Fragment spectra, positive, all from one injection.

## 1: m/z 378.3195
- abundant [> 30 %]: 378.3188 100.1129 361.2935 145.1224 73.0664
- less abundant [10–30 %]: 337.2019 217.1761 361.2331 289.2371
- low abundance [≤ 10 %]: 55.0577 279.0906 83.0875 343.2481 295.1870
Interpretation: Best ion formula, uncertain: C20H44NO5+. Retention 1.0 min.
Peak assignments: m/z 145.1224 C8H17O2+; m/z 289.2371 C16H33O4+ (C4H11NO lost); m/z 361.2935 C20H41O5+ (NH3 lost); m/z 378.3188 precursor

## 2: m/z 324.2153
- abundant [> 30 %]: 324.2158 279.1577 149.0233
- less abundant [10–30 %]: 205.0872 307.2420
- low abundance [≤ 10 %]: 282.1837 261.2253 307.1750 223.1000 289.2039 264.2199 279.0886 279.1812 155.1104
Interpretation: Best ion formula, uncertain: C18H30NO4+. This scan alone may not settle the call. Retention 1.1 min.
Peak assignments: m/z 149.0233 C8H5O3+ (C10H25NO lost); m/z 279.1577 C16H23O4+ (C2H7N lost); m/z 324.2158 precursor

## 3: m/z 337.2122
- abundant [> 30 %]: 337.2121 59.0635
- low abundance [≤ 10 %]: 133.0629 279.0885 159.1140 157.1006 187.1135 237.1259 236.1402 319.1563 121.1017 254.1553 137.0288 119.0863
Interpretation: Best ion formula, uncertain: C18H34KO3+. Another ion of the same compound would help confirm this. Retention 1.1 min.

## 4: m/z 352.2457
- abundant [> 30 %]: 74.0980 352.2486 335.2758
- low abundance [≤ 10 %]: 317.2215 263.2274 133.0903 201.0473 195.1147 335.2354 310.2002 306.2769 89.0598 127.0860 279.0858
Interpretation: Ion formula C20H34NO4+; adduct and structure open. This scan alone may not settle the call. Much of the strong signal is not assigned to this ion. Retention 1.1 min.

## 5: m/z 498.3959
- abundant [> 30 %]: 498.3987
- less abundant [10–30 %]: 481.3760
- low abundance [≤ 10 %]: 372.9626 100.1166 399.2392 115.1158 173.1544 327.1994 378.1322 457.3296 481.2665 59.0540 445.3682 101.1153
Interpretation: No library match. No confident formula. Fragments with one fitting formula: 173.1544 C10H21O2+. Retention 1.2 min.

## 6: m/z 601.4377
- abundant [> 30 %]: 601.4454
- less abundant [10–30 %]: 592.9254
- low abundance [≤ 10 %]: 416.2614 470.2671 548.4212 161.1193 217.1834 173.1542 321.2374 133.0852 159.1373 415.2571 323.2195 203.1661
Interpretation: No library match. No confident formula. Retention 1.2 min.

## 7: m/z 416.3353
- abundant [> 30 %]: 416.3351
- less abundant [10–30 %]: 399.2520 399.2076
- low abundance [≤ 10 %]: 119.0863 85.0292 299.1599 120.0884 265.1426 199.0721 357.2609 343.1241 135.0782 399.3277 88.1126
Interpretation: Ion formula C23H46NO5+; adduct and structure open. Retention 1.2 min.

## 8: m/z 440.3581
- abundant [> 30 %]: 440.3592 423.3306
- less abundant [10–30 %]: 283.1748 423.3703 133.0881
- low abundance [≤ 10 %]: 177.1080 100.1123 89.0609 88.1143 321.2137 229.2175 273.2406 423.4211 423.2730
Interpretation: Tentatively CCCCCCCCCCOCCOCCOCCOCCOCCOCCO or a related isomer (C22H46O7, [M+NH4]+). Retention 1.2 min.
Possible structures for C22H46O7 [M+NH4]+ (probability): CCCCCCCCCCOCCOCCOCCOCCOCCOCCO: 0.51; CCCCCC(CCC)COCCOCCOCCOCCOCCOCCO: 0.04; CCCCCCCC(C)COCCOCCOCCOCCOCCOCCO: 0.04; CC(C)CCCCCCCOCCOCCOCCOCCOCCOCCO: 0.03; something else: 0.38
Peak assignments: m/z 89.0609 C4H9O2+; m/z 229.2175 C14H29O2+; m/z 283.1748 C12H27O7+ (C10H23N lost); m/z 423.3306 C22H47O7+ (NH3 lost); m/z 440.3592 precursor

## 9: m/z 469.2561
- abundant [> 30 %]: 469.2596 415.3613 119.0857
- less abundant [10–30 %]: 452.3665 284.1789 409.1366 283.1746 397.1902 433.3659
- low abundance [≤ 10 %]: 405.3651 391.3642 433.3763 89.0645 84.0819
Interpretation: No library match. No confident formula. Fragments with one fitting formula: 119.0857 C9H11+, 84.0819 C5H10N+. Retention 1.2 min.

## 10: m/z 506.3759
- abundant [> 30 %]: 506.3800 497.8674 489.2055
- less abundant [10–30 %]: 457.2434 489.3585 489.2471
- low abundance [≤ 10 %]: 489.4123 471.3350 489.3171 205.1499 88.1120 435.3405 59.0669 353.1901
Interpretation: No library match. No confident formula. Fragments with one fitting formula: 88.1120 C5H14N+. Retention 1.2 min.

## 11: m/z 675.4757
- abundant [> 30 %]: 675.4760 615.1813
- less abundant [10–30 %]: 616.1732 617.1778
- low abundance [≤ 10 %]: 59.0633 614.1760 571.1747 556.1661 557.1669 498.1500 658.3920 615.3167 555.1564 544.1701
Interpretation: Best ion formula, uncertain: C35H67N2O10+. Another ion of the same compound would help confirm this. Retention 1.3 min.

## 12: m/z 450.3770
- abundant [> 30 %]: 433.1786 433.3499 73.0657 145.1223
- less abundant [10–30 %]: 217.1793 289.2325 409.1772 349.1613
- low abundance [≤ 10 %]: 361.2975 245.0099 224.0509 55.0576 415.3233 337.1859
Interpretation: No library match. No confident formula. Neutral losses: NH3 to 433.3499. Fragments with one fitting formula: 73.0657 C4H9O+. Retention 1.4 min.

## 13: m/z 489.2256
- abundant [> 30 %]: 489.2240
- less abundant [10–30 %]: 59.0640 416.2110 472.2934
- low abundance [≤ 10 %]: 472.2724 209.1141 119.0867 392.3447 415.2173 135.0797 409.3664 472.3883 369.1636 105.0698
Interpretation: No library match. No confident formula. Fragments with one fitting formula: 119.0867 C9H11+, 105.0698 C8H9+. Retention 1.4 min.

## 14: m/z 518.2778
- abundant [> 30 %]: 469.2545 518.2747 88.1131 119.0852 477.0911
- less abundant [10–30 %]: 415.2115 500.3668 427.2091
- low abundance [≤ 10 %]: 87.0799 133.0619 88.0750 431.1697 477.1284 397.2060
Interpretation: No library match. No confident formula. Fragments with one fitting formula: 119.0852 C9H11+, 88.1131 C5H14N+, 88.0750 C4H10NO+. Retention 1.4 min.

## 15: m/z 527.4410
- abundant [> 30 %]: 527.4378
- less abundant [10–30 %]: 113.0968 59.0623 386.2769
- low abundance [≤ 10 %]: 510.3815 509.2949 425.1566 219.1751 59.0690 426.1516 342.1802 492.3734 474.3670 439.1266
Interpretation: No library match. No confident formula. Fragments with one fitting formula: 113.0968 C7H13O+. Retention 1.4 min.

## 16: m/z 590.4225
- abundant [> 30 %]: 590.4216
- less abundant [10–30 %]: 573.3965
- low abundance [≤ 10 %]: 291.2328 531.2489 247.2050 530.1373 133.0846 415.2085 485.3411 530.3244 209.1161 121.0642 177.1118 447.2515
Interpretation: Tentatively CCCCCCCCCc1ccc(OCCOCCOCCOCCOCCOCCOCCOCCO)cc1 or a related isomer (C31H56O9, [M+NH4]+). Retention 1.4 min.
Possible structures for C31H56O9 [M+NH4]+ (probability): CCCCCCCCCc1ccc(OCCOCCOCCOCCOCCOCCOCCOCCO)cc1: 0.43; CCCCCCC(C)(C)c1ccc(OCCOCCOCCOCCOCCOCCOCCOCCO)cc1: 0.11; CCCCC(CCCC)c1ccc(OCCOCCOCCOCCOCCOCCOCCOCCO)cc1: 0.04; CCC(C)CCC(CC)c1ccc(OCCOCCOCCOCCOCCOCCOCCOCCO)cc1: 0.04; something else: 0.38
Peak assignments: m/z 121.0642 C8H9O+; m/z 209.1161 C12H17O3+; m/z 247.2050 C17H27O+; m/z 291.2328 C19H31O2+; m/z 573.3965 C31H57O9+ (NH3 lost); m/z 590.4216 precursor

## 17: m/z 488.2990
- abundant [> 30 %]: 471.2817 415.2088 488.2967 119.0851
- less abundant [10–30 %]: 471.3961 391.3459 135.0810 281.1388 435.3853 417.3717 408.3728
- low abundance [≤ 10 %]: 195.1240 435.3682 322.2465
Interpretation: Best ion formula, uncertain: C28H42NO6+. This scan alone may not settle the call. Retention 1.4 min.

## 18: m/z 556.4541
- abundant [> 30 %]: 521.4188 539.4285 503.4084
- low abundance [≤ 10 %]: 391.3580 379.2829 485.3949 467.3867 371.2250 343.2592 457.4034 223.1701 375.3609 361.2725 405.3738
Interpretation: Best ion formula, uncertain: C32H62NO6+. Another ion of the same compound would help confirm this. Retention 1.4 min.
Peak assignments: m/z 391.3580 C26H47O2+ (C6H15NO4 lost); m/z 467.3867 C32H51O2+ (H11NO4 lost); m/z 485.3949 C32H53O3+ (H9NO3 lost); m/z 503.4084 C32H55O4+ (2 H2O + NH3 lost); m/z 521.4188 C32H57O5+ (H2O + NH3 lost); m/z 539.4285 C32H59O6+ (NH3 lost)

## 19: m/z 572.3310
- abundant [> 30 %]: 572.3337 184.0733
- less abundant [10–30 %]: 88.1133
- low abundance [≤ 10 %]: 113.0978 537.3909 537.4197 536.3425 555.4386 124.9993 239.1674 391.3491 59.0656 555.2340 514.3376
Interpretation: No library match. Tentative formulas, best first: C31H46N3O7+ (51% of fragment height). Fragments with one fitting formula: 88.1133 C5H14N+. Retention 1.4 min.

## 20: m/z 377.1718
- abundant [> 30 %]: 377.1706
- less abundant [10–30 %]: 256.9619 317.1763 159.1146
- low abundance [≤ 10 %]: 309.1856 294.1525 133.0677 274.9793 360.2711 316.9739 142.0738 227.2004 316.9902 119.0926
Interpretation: Ion C22H26NaO4+, likely [M+Na]+ of C22H26O4; structure open. Another ion of the same compound would help confirm this. Retention 1.4 min.
Peak assignments: m/z 309.1856 C21H25O2+ (CHNaO2 lost); m/z 317.1763 C19H25O4+ (C3HNa lost); m/z 377.1706 precursor

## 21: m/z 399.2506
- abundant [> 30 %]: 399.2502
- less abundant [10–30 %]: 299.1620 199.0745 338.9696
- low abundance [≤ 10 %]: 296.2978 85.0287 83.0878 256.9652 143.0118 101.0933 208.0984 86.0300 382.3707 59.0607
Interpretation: [M+H]+ of C18H39O7P, probably Tri(butoxyethyl)phosphate, CCCCOCCOP(=O)(OCCOCCCC)OCCOCCCC. Retention 1.4 min.

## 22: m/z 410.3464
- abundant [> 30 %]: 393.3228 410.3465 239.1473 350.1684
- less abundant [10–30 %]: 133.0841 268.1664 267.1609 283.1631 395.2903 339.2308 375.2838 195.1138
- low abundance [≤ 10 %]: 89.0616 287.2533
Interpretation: Ion C21H48NO6+, likely [M+NH4]+ of C21H44O6; structure open. This scan alone may not settle the call. Retention 1.4 min.
Possible structures for C21H44O6 [M+NH4]+ (probability): 2-[2-[2-[2-(2-undecoxyethoxy)ethoxy]ethoxy]ethoxy]ethanol, CCCCCCCCCCCOCCOCCOCCOCCOCCO: 0.25; CCCCCCCC(C)CCOCCOCCOCCOCCOCCO: 0.04; CCCCCCCCCC(C)OCCOCCOCCOCCOCCO: 0.04; CCCCCCCCC(C)COCCOCCOCCOCCOCCO: 0.03; something else: 0.64
Peak assignments: m/z 239.1473 C10H23O6+ (C11H25N lost); m/z 393.3228 C21H45O6+ (NH3 lost); m/z 410.3465 precursor

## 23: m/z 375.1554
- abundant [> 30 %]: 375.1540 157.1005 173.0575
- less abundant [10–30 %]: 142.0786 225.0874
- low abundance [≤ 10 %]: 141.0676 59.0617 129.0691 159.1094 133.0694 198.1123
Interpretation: Ion C22H24NaO4+, likely [M+Na]+ of C22H24O4; structure open. Retention 1.5 min.
Peak assignments: m/z 129.0691 C10H9+; m/z 157.1005 C12H13+; m/z 173.0575 C9H10NaO2+; m/z 225.0874 C13H14NaO2+ (C9H10O2 lost); m/z 375.1540 precursor

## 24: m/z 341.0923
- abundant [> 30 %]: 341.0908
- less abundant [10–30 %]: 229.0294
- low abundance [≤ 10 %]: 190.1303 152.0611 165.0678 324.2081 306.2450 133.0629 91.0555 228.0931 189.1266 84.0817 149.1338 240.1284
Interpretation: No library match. No confident formula. Fragments with one fitting formula: 91.0555 C7H7+, 84.0817 C5H10N+. Commonly read as 91.0555 (benzyl or tropylium), 84.0817 (lysine or pipecolate immonium), though other structures fit. Retention 1.5 min.

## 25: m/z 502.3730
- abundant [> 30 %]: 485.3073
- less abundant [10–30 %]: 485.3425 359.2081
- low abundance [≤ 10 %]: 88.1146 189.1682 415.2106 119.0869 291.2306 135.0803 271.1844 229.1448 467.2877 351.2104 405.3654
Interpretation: Best ion formula, uncertain: C27H52NO7+. Retention 1.5 min.

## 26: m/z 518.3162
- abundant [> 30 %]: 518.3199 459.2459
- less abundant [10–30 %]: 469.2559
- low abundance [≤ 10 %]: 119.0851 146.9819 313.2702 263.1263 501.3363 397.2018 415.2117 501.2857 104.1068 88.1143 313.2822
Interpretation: Ion C24H50NNaO7P+, likely [M+Na]+ of C24H50NO7P; structure open. This scan alone may not settle the call. Retention 1.5 min.
Peak assignments: m/z 104.1068 C5H14NO+; m/z 119.0851 C9H11+; m/z 146.9819 C2H5NaO4P+; m/z 459.2459 C21H41NaO7P+ (C3H9N lost); m/z 518.3199 precursor

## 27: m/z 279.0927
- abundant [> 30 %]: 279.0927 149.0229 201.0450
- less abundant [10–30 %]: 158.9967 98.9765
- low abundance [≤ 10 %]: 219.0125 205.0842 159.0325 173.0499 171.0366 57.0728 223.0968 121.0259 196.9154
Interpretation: Ion formula C18H16OP+; adduct and structure open. Retention 1.6 min.

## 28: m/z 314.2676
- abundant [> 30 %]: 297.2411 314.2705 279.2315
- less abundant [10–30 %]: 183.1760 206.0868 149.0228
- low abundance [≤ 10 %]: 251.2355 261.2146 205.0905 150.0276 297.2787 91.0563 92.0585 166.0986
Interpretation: Ion C18H36NO3+, likely [M+NH4]+ of C18H32O3; structure open. This scan alone may not settle the call. Retention 1.6 min.
Peak assignments: m/z 251.2355 C17H31O+ (CH5NO2 lost); m/z 279.2315 C18H31O2+ (H2O + NH3 lost); m/z 297.2411 C18H33O3+ (NH3 lost); m/z 314.2705 precursor

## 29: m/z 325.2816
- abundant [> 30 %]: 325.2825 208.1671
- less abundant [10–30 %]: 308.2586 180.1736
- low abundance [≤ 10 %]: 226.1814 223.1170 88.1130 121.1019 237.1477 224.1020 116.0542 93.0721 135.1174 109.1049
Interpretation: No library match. No confident formula. Fragments with one fitting formula: 121.1019 C9H13+, 88.1130 C5H14N+. Retention 1.6 min.

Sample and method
Species: Homo sapiens
Clinical group: control (non-SIDS death)
Method: positive mode
Material: postmortem serum
Dataset: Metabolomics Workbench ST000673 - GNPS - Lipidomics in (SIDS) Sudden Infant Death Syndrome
